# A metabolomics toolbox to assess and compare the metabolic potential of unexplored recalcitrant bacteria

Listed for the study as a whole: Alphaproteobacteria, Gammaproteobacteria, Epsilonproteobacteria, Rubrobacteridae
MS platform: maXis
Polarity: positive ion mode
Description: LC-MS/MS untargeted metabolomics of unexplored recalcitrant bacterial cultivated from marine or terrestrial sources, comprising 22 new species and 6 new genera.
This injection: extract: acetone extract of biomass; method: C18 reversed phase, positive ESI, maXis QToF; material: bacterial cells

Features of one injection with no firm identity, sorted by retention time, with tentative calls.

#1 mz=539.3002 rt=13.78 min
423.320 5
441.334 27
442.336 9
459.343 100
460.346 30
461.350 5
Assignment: Likely formula C27H48O7S ([M+Na]+, ion C27H48NaO7S+).
Peaks: 441.334 = C27H46NaO3+; 459.343 = C27H48NaO4+

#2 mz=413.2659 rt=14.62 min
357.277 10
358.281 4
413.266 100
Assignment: Likely formula C24H38O4 ([M+Na]+, ion C24H38NaO4+). This scan alone may not settle the call.
Chance of each structure for C24H38O4 [M+Na]+: 3a,7k-chenodeoxy-cholic-acid, CC(CCC(=O)O)C1CCC2C3C(=O)CC4CC(O)CCC4(C)C3CCC12C: 0.31; 12-Ketolithocholic acid, CC(CCC(=O)O)C1CCC2C3CCC4CC(O)CCC4(C)C3CC(=O)C12C: 0.15; 12alpha-hydroxy-3-oxo-5beta-cholan-24-oate, CC(CCC(=O)O)C1CCC2C3CCC4CC(=O)CCC4(C)C3CC(O)C12C: 0.08; 7alpha-hydroxy-3-oxo-5beta-cholan-24-oate, CC(CCC(=O)O)C1CCC2C3C(O)CC4CC(=O)CCC4(C)C3CCC12C: 0.04; CC(CCC(=O)O)C1CCC2C3CC(=O)C4CC(O)CCC4(C)C3CCC12C: 0.03; not listed: 0.39

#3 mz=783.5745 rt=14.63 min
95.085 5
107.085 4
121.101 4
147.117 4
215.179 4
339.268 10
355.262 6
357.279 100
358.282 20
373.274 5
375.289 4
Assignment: Ion formula probably C48H79O8+.
Chance of each structure for C48H78O8 [M+H]+: CC(CCC(=O)O)C1CCC2C3C(O)CC4CC(OC(=O)CCC(C)C5CCC6C7C(O)CC8CC(O)CCC8(C)C7CC(O)C56C)CCC4(C)C3CCC12C: 0.08; CC(CCC(=O)OC1CCC2(C)C(C1)CC(O)C1C2CC(O)C2(C)C(C(C)CCC(=O)O)CCC12)C1CCC2C3CCC4CC(O)CCC4(C)C3CC(O)C12C: 0.03; not listed: 0.89
Peaks: 95.085 = C7H11+; 107.085 = C8H11+; 121.101 = C9H13+; 147.117 = C11H15+; 215.179 = C16H23+; 339.268 = C24H35O+; 355.262 = C24H35O2+; 357.279 = C24H37O2+; 373.274 = C24H37O3+; 375.289 = C24H39O3+

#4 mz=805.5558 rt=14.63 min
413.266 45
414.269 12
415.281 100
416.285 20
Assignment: Ion formula probably C48H78NaO8+.
Chance of each structure for C48H78O8 [M+Na]+: CC(CCC(=O)OC1CCC2(C)C(C1)CC(O)C1C2CC(O)C2(C)C(C(C)CCC(=O)O)CCC12)C1CCC2C3CCC4CC(O)CCC4(C)C3CC(O)C12C: 0.13; CC(CCC(=O)OC1CCC2(C)C(C1)CC(O)C1C2CC(O)C2(C)C(C(C)CCC(=O)O)CCC12)C1CCC2C3C(O)CC4CC(O)CCC4(C)C3CCC12C: 0.11; not listed: 0.76
Peaks: 415.281 = C24H40NaO4+

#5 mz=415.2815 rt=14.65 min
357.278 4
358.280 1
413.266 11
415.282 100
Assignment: Composition C24H40NaO4+; not identified further.

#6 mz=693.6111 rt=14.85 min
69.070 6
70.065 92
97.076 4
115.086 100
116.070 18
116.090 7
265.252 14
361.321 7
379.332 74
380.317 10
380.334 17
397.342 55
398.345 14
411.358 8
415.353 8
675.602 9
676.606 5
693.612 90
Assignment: Likely formula C42H80N2O5 ([M+H]+, ion C42H81N2O5+).
Chance of each structure for C42H80N2O5 [M+H]+: CCCCCCCCCCCCCCCC(CC(=O)NC(CCCN)C(=O)O)OC(=O)CCCCCCCCCC1CC1CCCCCC: 0.30; CCCCCCCCCC=CCCCCCCCC(=O)OC(CCCCCCCCC)CCCCCCCC(=O)NC(CCCN)C(=O)O: 0.06; CCCCCCCCC=CCCCCCCCCC(=O)OC(CCCCCCCCCCCCCCC)CC(=O)NC(CCCN)C(=O)O (in silico): 0.03; not listed: 0.61
Peaks: 69.070 = C5H9+; 70.065 = C4H8N+; 97.076 = C5H9N2+; 115.086 = C5H11N2O+; 116.070 = C5H10NO2+; 265.252 = C18H33O+; 361.321 = C23H41N2O+; 379.332 = C23H43N2O2+; 380.317 = C23H42NO3+; 397.342 = C23H45N2O3+; 411.358 = C24H47N2O3+; 415.353 = C23H47N2O4+; 675.602 = C42H79N2O4+; 693.612 = C42H81N2O5+ (precursor)

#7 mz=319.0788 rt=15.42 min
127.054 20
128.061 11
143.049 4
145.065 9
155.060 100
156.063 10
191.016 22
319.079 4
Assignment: Ion formula probably C20H15O2S+. Much of the strong signal is not assigned to this ion.

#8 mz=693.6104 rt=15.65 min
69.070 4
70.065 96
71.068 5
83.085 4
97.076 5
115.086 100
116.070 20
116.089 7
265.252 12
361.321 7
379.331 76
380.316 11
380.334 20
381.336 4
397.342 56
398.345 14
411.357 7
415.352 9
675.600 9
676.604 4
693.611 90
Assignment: Likely formula C42H80N2O5 ([M+H]+, ion C42H81N2O5+).
Chance of each structure for C42H80N2O5 [M+H]+: CCCCCCCCCCCCCCCC(CC(=O)NC(CCCN)C(=O)O)OC(=O)CCCCCCCCCC1CC1CCCCCC: 0.30; CCCCCCCCCC=CCCCCCCCC(=O)OC(CCCCCCCCC)CCCCCCCC(=O)NC(CCCN)C(=O)O: 0.06; CCCCCCCCC=CCCCCCCCCC(=O)OC(CCCCCCCCCCCCCCC)CC(=O)NC(CCCN)C(=O)O (in silico): 0.03; not listed: 0.61
Peaks: 69.070 = C5H9+; 70.065 = C4H8N+; 83.085 = C6H11+; 97.076 = C5H9N2+; 115.086 = C5H11N2O+; 116.070 = C5H10NO2+; 265.252 = C18H33O+; 361.321 = C23H41N2O+; 379.331 = C23H43N2O2+; 380.316 = C23H42NO3+; 397.342 = C23H45N2O3+; 411.357 = C24H47N2O3+; 415.352 = C23H47N2O4+; 675.600 = C42H79N2O4+; 693.611 = C42H81N2O5+ (precursor)

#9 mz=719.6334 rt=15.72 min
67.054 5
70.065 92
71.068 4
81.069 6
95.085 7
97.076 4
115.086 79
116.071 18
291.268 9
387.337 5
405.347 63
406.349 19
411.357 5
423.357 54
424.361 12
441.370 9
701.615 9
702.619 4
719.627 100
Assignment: Likely formula C44H82N2O5 ([M+H]+, ion C44H83N2O5+). Likely class: Carboxylic acids and derivatives.
Chance of each structure for C44H82N2O5 [M+H]+: CCCCCCCCC=CC(CCCCCCCCC(=O)NC(CCCN)C(=O)O)OC(=O)CCCCCCCC=CCCCCCCCCC: 0.13; CCCCCCCCC=CCCCCCCCC(CC(=O)NC(CCCN)C(=O)O)OC(=O)CCCCCCCC=CCCCCCCCCC (in silico): 0.06; not listed: 0.81
Peaks: 67.054 = C5H7+; 70.065 = C4H8N+; 81.069 = C6H9+; 95.085 = C7H11+; 97.076 = C5H9N2+; 115.086 = C5H11N2O+; 116.071 = C5H10NO2+; 291.268 = C20H35O+; 387.337 = C25H43N2O+; 405.347 = C25H45N2O2+; 411.357 = C24H47N2O3+; 423.357 = C25H47N2O3+; 441.370 = C25H49N2O4+; 701.615 = C44H81N2O4+; 719.627 = C44H83N2O5+ (precursor)

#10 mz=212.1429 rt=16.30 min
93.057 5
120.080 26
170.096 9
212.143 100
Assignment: [M+H]+ of C15H17N; best candidate, uncertain: N-phenyl-4-propan-2-ylaniline, CC(C)c1ccc(Nc2ccccc2)cc1. Likely class: Benzene and substituted derivatives.
Chance of each structure for C15H17N [M+H]+: N-phenyl-4-propan-2-ylaniline, CC(C)c1ccc(Nc2ccccc2)cc1: 0.66; not listed: 0.34
Peaks: 93.057 = C6H7N+•; 120.080 = C8H10N+; 170.096 = C12H12N+; 212.143 = C15H18N+ (precursor)

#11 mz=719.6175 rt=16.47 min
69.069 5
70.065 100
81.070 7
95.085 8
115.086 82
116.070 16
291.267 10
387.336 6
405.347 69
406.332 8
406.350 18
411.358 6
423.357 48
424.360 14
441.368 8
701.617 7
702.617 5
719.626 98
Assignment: Fragments with one fitting formula: 116.070 C5H10NO2+, 115.086 C5H11N2O+, 95.085 C7H11+, 81.070 C6H9+, 70.065 C4H8N+. No formula scored well. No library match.

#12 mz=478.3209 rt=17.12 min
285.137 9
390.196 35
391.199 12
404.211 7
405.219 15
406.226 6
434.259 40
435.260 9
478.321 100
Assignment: [M+H]+ of C33H39N3; best candidate, uncertain: CCN=C1C=CC(=C(c2ccc(N(CC)CC)cc2)c2ccc(N(CC)CC)cc2)c2ccccc21.

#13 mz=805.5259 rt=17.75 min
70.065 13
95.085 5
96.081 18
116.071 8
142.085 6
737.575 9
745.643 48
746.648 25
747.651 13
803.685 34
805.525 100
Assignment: Fragments with one fitting formula: 116.071 C5H10NO2+, 96.081 C6H10N+, 95.085 C7H11+, 70.065 C4H8N+. No formula scored well. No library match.

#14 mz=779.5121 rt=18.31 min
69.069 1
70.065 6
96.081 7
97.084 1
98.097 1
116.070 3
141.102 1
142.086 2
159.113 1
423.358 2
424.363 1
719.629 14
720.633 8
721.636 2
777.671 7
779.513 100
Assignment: Fragments with one fitting formula: 116.070 C5H10NO2+, 98.097 C6H12N+, 96.081 C6H10N+, 70.065 C4H8N+, 69.069 C5H9+. No formula scored well. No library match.

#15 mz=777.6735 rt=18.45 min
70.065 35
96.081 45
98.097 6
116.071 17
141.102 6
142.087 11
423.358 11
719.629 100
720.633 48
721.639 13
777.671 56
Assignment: Fragments with one fitting formula: 142.087 C7H12NO2+, 116.071 C5H10NO2+, 98.097 C6H12N+, 96.081 C6H10N+, 70.065 C4H8N+. No formula scored well. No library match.

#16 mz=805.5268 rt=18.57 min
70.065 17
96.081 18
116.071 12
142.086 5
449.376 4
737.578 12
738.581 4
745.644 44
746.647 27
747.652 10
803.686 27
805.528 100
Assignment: Fragments with one fitting formula: 116.071 C5H10NO2+, 96.081 C6H10N+, 70.065 C4H8N+. No formula scored well. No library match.
